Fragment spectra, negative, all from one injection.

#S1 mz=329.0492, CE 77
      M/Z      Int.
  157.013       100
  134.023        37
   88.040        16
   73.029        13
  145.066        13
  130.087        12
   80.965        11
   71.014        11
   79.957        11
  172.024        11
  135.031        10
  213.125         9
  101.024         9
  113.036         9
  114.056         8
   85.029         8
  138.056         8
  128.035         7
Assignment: Fragments with one fitting formula: 138.056 C7H8NO2-, 128.035 C5H6NO3-, 114.056 C5H8NO2-, 113.036 C4H5N2O2-, 101.024 C4H5O3-, 88.040 C3H6NO2-, 85.029 C4H5O2-, 73.029 C3H5O2-, 71.014 C3H3O2-. Formula: undetermined. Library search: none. The spectrum may be mixed. tR 10.9 min.

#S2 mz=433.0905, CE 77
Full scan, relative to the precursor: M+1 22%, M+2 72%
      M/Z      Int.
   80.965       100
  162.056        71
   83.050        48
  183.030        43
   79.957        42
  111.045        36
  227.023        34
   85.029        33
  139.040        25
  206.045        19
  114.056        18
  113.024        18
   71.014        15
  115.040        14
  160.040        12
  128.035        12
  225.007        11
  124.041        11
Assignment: Fragments with one fitting formula: 139.040 C7H7O3-, 128.035 C5H6NO3-, 124.041 C6H6NO2-, 115.040 C5H7O3-, 114.056 C5H8NO2-, 113.024 C5H5O3-, 111.045 C6H7O2-, 85.029 C4H5O2-, 83.050 C5H7O-, 71.014 C3H3O2-. Often a marker: 113.024 (hexuronic acid or hexose fragment); isomers are possible. Formula candidates: C16H21N2O10S- (100% of fragment height). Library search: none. tR 10.9 min.

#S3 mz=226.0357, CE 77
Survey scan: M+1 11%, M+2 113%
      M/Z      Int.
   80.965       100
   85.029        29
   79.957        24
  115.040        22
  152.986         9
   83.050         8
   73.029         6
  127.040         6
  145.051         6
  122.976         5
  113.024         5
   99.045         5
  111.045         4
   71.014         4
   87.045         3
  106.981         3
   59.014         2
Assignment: Fragments with one fitting formula: 127.040 C6H7O3-, 115.040 C5H7O3-, 85.029 C4H5O2-, 83.050 C5H7O-, 73.029 C3H5O2-. Formula: undetermined. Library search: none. tR 10.9 min.

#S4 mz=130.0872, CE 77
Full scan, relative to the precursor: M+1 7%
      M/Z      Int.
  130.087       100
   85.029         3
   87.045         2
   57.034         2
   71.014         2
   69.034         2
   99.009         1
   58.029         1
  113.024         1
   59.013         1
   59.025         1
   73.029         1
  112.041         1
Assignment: Best ion formula, uncertain: C6H12NO2-. The call may need more than this one scan. tR 11.0 min.
Assigned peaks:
57.034 C3H5O- (loss of C3H7NO)
58.029 C2H4NO- (loss of C4H8O)
59.013 C2H3O2- (loss of C4H9N)
69.034 C4H5O- (loss of C2H7NO)
71.014 C3H3O2- (loss of C3H9N)
73.029 C3H5O2- (loss of C3H7N)
85.029 C4H5O2- (loss of C2H7N)
87.045 C4H7O2- (loss of C2H5N)
130.087 precursor

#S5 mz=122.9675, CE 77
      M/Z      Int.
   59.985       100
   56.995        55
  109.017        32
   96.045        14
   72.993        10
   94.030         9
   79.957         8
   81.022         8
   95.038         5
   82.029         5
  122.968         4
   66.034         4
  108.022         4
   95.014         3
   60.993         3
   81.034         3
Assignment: Formula: undetermined. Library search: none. tR 11.0 min.

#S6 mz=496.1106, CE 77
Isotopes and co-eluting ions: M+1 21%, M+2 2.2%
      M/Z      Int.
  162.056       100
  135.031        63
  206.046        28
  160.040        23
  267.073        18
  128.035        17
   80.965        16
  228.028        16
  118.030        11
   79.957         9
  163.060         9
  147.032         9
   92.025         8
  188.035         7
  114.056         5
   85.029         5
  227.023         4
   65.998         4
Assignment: Fragments with one fitting formula: 135.031 C5H3N4O-, 128.035 C5H6NO3-, 114.056 C5H8NO2-, 92.025 C4H2N3-. Formula: undetermined. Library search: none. tR 10.8 min.

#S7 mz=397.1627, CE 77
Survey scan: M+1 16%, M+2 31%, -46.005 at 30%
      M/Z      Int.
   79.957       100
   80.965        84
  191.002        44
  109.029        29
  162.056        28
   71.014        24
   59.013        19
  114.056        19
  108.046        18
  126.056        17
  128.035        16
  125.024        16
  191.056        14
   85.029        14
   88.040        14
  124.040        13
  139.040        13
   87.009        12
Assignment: Fragments with one fitting formula: 139.040 C7H7O3-, 128.035 C5H6NO3-, 126.056 C6H8NO2-, 125.024 C6H5O3-, 124.040 C6H6NO2-, 114.056 C5H8NO2-, 109.029 C6H5O2-, 108.046 C6H6NO-, 88.040 C3H6NO2-, 87.009 C3H3O3-, 85.029 C4H5O2-, 71.014 C3H3O2-, 59.013 C2H3O2-. Formula: undetermined. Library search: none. tR 10.9 min.

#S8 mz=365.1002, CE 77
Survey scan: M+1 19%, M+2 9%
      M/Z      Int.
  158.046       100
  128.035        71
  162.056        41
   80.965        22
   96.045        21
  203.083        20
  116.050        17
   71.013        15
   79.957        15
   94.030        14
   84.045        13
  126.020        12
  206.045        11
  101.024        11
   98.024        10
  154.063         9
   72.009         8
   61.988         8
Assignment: Fragments with one fitting formula: 158.046 C6H8NO4-, 128.035 C5H6NO3-, 126.020 C5H4NO3-, 116.050 C8H6N-, 101.024 C4H5O3-, 98.024 C4H4NO2-, 96.045 C5H6NO-, 94.030 C5H4NO-, 84.045 C4H6NO-, 72.009 C2H2NO2-, 71.013 C3H3O2-. Formula candidates: C16H17N2O8- (87% of fragment height). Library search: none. tR 10.9 min.

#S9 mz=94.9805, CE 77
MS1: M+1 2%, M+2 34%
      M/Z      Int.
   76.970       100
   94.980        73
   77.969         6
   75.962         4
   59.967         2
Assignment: Reads as inorganic or metal-containing ion. A better scan would help confirm this. tR 10.9 min.

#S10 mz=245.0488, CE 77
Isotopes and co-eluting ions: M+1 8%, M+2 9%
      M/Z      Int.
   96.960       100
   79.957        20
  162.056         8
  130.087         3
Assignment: Likely formula C10H14O5S ([M-H]-, ion C10H13O5S-). tR 10.9 min.
Assigned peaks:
96.960 HO4S-

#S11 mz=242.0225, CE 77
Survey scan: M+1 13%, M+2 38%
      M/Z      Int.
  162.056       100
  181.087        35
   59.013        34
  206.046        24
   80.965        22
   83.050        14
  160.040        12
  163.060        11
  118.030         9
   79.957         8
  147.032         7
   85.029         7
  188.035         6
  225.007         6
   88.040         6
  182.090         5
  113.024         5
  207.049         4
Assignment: Likely formula C10H10ClNO4 ([M-H]-, ion C10H9ClNO4-). tR 10.9 min.
Assigned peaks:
59.013 C2H3O2-
83.050 C5H7O-
85.029 C4H5O2-
88.040 C3H6NO2-
113.024 C5H5O3-
118.030 C7H4NO-
160.040 C9H6NO2- (loss of CH3ClO2)
162.056 C9H8NO2- (loss of CHClO2)
188.035 C10H6NO3- (loss of H3ClO)
206.046 C10H8NO4- (loss of HCl)

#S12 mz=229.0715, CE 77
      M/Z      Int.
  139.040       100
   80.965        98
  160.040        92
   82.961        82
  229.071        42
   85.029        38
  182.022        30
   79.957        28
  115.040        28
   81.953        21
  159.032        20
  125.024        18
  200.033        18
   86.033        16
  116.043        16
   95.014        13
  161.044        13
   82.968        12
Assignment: Best ion formula, uncertain: C10H13O6-. Much of the strong signal is not assigned to this ion. The spectrum may be mixed. tR 11.0 min.

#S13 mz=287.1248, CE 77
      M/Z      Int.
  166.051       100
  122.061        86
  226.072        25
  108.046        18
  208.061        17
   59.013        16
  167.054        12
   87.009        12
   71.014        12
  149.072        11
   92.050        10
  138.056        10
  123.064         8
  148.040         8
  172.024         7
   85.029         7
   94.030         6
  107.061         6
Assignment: Best ion formula, uncertain: C12H19N2O6-. The spectrum may be mixed. tR 11.0 min.
Assigned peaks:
59.013 C2H3O2-
71.014 C3H3O2-
85.029 C4H5O2-
87.009 C3H3O3-
92.050 C6H6N-
94.030 C5H4NO-
107.061 C6H7N2-
108.046 C6H6NO-
122.061 C7H8NO-
138.056 C7H8NO2-
148.040 C8H6NO2-
149.072 C8H9N2O-
166.051 C8H8NO3-
172.024 C6H6NO5-
208.061 C10H10NO4- (loss of C2H9NO2)
226.072 C10H12NO5- (loss of C2H7NO)

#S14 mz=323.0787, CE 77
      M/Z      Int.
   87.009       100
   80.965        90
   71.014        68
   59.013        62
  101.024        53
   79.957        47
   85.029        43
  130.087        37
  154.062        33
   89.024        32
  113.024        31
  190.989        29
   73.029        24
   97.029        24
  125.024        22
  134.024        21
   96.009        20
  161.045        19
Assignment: Fragments with one fitting formula: 161.045 C6H9O5-, 154.062 C6H8N3O2-, 130.087 C6H12NO2-, 125.024 C6H5O3-, 113.024 C5H5O3-, 101.024 C4H5O3-, 97.029 C5H5O2-, 96.009 C4H2NO2-, 89.024 C3H5O3-, 87.009 C3H3O3-, 85.029 C4H5O2-, 73.029 C3H5O2-, 71.014 C3H3O2-, 59.013 C2H3O2-. Often a marker: 161.045 (hexose fragment), 113.024 (hexuronic acid or hexose fragment), 89.024 (lactate); isomers are possible. Formula: undetermined. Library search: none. The spectrum may be mixed. tR 11.0 min.

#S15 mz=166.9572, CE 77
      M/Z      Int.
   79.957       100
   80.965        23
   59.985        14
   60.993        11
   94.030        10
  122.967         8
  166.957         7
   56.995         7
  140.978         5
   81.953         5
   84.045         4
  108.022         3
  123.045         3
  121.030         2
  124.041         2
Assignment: Reads as inorganic or metal-containing ion. tR 11.0 min.

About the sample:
Organism listed for the study: Mus musculus
MS platform: Thermo Q Exactive Orbitrap
Sample metadata: material: Feces; chromatography: HILIC; Merck SeQuant ZIC-pHILIC (150 x 2.1mm,5um)
Title: Human to mouse microbiota transfer model demonstrates disease-modifying effects of the short-chain fatty acid biotherapy modified microbiota
